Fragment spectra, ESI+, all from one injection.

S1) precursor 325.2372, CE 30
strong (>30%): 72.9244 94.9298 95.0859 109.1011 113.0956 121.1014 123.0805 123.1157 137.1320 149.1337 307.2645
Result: Best ion formula, uncertain: C19H33O4+. This scan alone may not settle the call. The spectrum may be mixed. tR 79 s.
Peak assignments: 95.0859 = C7H11+ | 109.1011 = C8H13+ | 113.0956 = C7H13O+ | 121.1014 = C9H13+ | 123.0805 = C8H11O+ | 123.1157 = C9H15+ | 137.1320 = C10H17+

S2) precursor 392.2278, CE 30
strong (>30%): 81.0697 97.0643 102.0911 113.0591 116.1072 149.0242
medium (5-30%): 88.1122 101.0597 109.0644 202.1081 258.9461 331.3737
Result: Best ion formula, uncertain: C18H34NO8+. The spectrum may be mixed. tR 79 s.
Peak assignments: 81.0697 = C6H9+ | 88.1122 = C5H14N+ | 97.0643 = C6H9O+ | 101.0597 = C5H9O2+ | 102.0911 = C5H12NO+ | 109.0644 = C7H9O+ | 113.0591 = C6H9O2+ | 116.1072 = C6H14NO+

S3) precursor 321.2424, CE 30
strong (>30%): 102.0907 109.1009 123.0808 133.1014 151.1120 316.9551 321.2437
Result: Best ion formula, uncertain: C20H33O3+. tR 80 s.
Possible structures for C20H32O3 [M+H]+ (probability): CC1=CCC2(C(C)C)CCC(C)(O2)C(O)CC(=O)C(C)=CCC1 0.10 | something else 0.90
Peak assignments: 109.1009 = C8H13+ | 123.0808 = C8H11O+ | 133.1014 = C10H13+ | 151.1120 = C10H15O+ | 321.2437 = C20H33O3+ precursor

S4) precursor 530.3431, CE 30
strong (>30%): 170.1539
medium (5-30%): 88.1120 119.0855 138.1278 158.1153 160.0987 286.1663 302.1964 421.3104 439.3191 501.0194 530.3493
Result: Small ions: 170.1539 C10H20NO+, 138.1278 C9H16N+, 119.0855 C9H11+, 88.1120 C5H14N+. No formula scored well. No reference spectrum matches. tR 80 s.

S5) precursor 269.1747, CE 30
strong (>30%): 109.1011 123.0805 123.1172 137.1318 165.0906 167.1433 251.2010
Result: Ion formula C15H25O4+; adduct and structure open. The spectrum may be mixed. tR 80 s.
Peak assignments: 109.1011 = C8H13+ | 123.0805 = C8H11O+ | 123.1172 = C9H15+ | 137.1318 = C10H17+ | 165.0906 = C10H13O2+ | 167.1433 = C11H19O+

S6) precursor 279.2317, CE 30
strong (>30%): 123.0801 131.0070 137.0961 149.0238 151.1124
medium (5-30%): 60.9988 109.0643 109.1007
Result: Ion formula C18H31O2+; adduct and structure open. This ion alone may not settle the call. The spectrum may be mixed. tR 80 s.
Peak assignments: 109.0643 = C7H9O+ | 109.1007 = C8H13+ | 123.0801 = C8H11O+ | 137.0961 = C9H13O+ | 151.1124 = C10H15O+

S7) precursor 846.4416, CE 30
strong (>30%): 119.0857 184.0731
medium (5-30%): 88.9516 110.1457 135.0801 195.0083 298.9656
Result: Small ions: 135.0801 C9H11O+, 119.0857 C9H11+. No formula scored well. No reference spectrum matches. tR 80 s.

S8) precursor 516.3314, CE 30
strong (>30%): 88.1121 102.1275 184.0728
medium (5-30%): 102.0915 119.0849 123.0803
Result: Ranked ion formulas (unconfirmed): C30H46NO6+ (score 0.77, explains 100%). Assuming C30H46NO6+: main product ions: 123.0803 C8H11O+, 119.0849 C9H11+. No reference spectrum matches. The spectrum may be mixed. tR 80 s.

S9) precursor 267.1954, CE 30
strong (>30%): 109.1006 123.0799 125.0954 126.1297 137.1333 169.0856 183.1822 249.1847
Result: Best ion formula, uncertain: C16H27O3+. The spectrum may be mixed. tR 81 s.
Peak assignments: 109.1006 = C8H13+ | 123.0799 = C8H11O+ | 125.0954 = C8H13O+ | 169.0856 = C9H13O3+ | 249.1847 = C16H25O2+

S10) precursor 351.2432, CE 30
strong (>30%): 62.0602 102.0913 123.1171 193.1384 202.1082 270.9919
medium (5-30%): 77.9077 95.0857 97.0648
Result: Small ions: 102.0913 C5H12NO+, 97.0648 C6H9O+, 95.0857 C7H11+, 62.0602 C2H8NO+. No formula scored well. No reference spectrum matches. The spectrum may be mixed. tR 81 s.

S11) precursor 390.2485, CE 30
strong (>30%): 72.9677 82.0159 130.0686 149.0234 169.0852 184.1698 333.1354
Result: Best ion formula, uncertain: C19H36NO7+. This ion alone may not settle the call. Some main peaks are unassigned, so the spectrum may be mixed. The spectrum may be mixed. tR 81 s.

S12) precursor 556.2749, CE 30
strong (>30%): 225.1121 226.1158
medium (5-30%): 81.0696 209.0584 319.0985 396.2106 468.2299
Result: Likely formula C27H38O11 ([M+NH4]+, ion C27H42NO11+). Likely class: Carboxylic acids and derivatives. This scan alone may not settle the call. tR 81 s.
Possible structures for C27H38O11 [M+NH4]+ (probability): C=CC(=O)OCC(CC)(COCCC(=O)OCC(CC)(COC(=O)C=C)COC(=O)C=C)COC(=O)C=C 0.33 | C=CC(=O)OCCC(=O)OCC(CC)(COCC(CC)(COC(=O)C=C)COC(=O)C=C)COC(=O)C=C (in silico) 0.03 | something else 0.64
Peak assignments: 81.0696 = C6H9+ | 209.0584 = C14H9O2+ | 225.1121 = C12H17O4+

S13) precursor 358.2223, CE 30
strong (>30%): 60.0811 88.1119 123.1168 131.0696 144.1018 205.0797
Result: Best ion formula, uncertain: C18H32NO6+. This scan alone may not settle the call. The spectrum may be mixed. tR 81 s.
Peak assignments: 60.0811 = C3H10N+ | 88.1119 = C5H14N+ | 123.1168 = C9H15+ | 131.0696 = C6H11O3+ | 144.1018 = C7H14NO2+

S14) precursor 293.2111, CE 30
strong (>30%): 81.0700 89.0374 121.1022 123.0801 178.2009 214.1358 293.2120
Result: Ion formula C18H29O3+; adduct and structure open. This scan alone may not settle the call. The spectrum may be mixed. tR 81 s.
Peak assignments: 81.0700 = C6H9+ | 123.0801 = C8H11O+ | 214.1358 = C15H18O+• | 293.2120 = C18H29O3+ precursor

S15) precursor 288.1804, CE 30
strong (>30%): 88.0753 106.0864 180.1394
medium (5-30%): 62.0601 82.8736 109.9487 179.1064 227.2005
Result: Ion formula C14H26NO5+; adduct and structure open. This scan alone may not settle the call. The spectrum may be mixed. tR 81 s.
Peak assignments: 62.0601 = C2H8NO+ | 88.0753 = C4H10NO+ | 106.0864 = C4H12NO2+ | 179.1064 = C11H15O2+

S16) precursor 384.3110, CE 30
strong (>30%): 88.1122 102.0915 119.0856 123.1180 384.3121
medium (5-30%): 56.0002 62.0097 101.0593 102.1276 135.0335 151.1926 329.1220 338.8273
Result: Best ion formula, uncertain: C22H42NO4+. This scan alone may not settle the call. The spectrum may be mixed. tR 81 s.
Peak assignments: 88.1122 = C5H14N+ | 101.0593 = C5H9O2+ | 102.0915 = C5H12NO+ | 102.1276 = C6H16N+ | 119.0856 = C9H11+ | 384.3121 = C22H42NO4+ precursor

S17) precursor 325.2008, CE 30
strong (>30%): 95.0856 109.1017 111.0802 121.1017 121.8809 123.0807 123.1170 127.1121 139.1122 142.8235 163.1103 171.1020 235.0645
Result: Likely formula C18H28O5 ([M+H]+, ion C18H29O5+). This scan alone may not settle the call. The spectrum may be mixed. tR 81 s.
Possible structures for C18H28O5 [M+H]+ (probability): Hymeglusin, CC(=CC(=O)O)C=C(C)CC(C)CCCCC1OC(=O)C1CO 0.21 | CC(C)=CCCC(C)=CCCC(C)=CCOC(C(=O)O)C(=O)O 0.05 | CC1CCC(O)(C(C)C)C2C=C(COC(=O)CC(=O)O)CCC12 0.03 | something else 0.71
Peak assignments: 95.0856 = C7H11+ | 109.1017 = C8H13+ | 111.0802 = C7H11O+ | 121.1017 = C9H13+ | 123.0807 = C8H11O+ | 123.1170 = C9H15+ | 127.1121 = C8H15O+ | 139.1122 = C9H15O+ | 171.1020 = C9H15O3+

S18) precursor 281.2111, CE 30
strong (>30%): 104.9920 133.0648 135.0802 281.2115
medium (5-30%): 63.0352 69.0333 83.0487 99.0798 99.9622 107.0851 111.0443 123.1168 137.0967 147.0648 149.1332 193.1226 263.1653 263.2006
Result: Best ion formula, uncertain: C17H29O3+. The spectrum may be mixed. tR 82 s.
Peak assignments: 69.0333 = C4H5O+ | 83.0487 = C5H7O+ | 99.0798 = C6H11O+ | 107.0851 = C8H11+ | 111.0443 = C6H7O2+ | 123.1168 = C9H15+ | 133.0648 = C9H9O+ | 135.0802 = C9H11O+ | 137.0967 = C9H13O+ | 149.1332 = C11H17+ | 193.1226 = C12H17O2+ | 263.2006 = C17H27O2+ | 281.2115 = C17H29O3+ precursor

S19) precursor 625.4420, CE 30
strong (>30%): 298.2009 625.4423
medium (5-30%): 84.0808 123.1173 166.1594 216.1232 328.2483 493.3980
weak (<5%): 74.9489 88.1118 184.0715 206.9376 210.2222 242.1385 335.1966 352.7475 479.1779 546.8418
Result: Mass differences fit C5H8O4 to 493.3980. Small ions: 88.1118 C5H14N+, 84.0808 C5H10N+. No formula scored well. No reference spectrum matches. tR 82 s.

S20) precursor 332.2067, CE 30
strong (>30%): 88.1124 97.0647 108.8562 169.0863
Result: Best ion formula, uncertain: C16H30NO6+. The spectrum may be mixed. tR 82 s.
Peak assignments: 88.1124 = C5H14N+ | 97.0647 = C6H9O+ | 169.0863 = C9H13O3+

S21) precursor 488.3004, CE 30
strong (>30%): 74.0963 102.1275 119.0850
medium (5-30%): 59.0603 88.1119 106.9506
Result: Best ion formula, uncertain: C28H42NO6+. This scan alone may not settle the call. The spectrum may be mixed. tR 82 s.
Peak assignments: 74.0963 = C4H12N+ | 88.1119 = C5H14N+ | 102.1275 = C6H16N+ | 119.0850 = C9H11+

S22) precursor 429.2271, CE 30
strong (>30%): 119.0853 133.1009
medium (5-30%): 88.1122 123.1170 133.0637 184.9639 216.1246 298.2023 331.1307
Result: Best ion formula, uncertain: C25H33O6+. tR 82 s.
Peak assignments: 119.0853 = C9H11+ | 123.1170 = C9H15+ | 133.0637 = C9H9O+ | 133.1009 = C10H13+

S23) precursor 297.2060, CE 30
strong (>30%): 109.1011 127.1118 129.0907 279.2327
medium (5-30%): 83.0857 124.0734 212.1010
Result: Best ion formula, uncertain: C17H29O4+. This scan alone may not settle the call. The spectrum may be mixed. tR 82 s.
Possible structures for C17H28O4 [M+H]+ (probability): 10-Deoxymethynolide, CCC1OC(=O)C(C)C(O)C(C)CC(C)C(=O)C=CC1C 0.11 | something else 0.89
Peak assignments: 83.0857 = C6H11+ | 109.1011 = C8H13+ | 127.1118 = C8H15O+ | 129.0907 = C7H13O2+

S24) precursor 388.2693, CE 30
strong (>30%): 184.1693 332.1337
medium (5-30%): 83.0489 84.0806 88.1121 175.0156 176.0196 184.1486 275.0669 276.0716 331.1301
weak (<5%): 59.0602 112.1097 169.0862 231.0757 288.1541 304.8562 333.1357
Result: Small ions: 88.1121 C5H14N+, 84.0806 C5H10N+, 83.0489 C5H7O+. No formula scored well. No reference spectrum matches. The spectrum may be mixed. tR 82 s.

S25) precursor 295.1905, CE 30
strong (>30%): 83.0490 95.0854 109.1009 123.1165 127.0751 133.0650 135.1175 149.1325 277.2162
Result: Best ion formula, uncertain: C17H27O4+. The spectrum may be mixed. tR 82 s.
Peak assignments: 83.0490 = C5H7O+ | 95.0854 = C7H11+ | 109.1009 = C8H13+ | 123.1165 = C9H15+ | 127.0751 = C7H11O2+ | 133.0650 = C9H9O+ | 135.1175 = C10H15+ | 149.1325 = C11H17+

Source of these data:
Organism: Caenorhabditis elegans
MS platform: Thermo Orbitrap ID-X Tribrid
Genotype: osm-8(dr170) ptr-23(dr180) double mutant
Medium: NGM plates with OP50, 51 mM NaCl
Method: positive mode lipidomics, C18
Time: day 1 adult
Material: whole worms (day 1 adults)
This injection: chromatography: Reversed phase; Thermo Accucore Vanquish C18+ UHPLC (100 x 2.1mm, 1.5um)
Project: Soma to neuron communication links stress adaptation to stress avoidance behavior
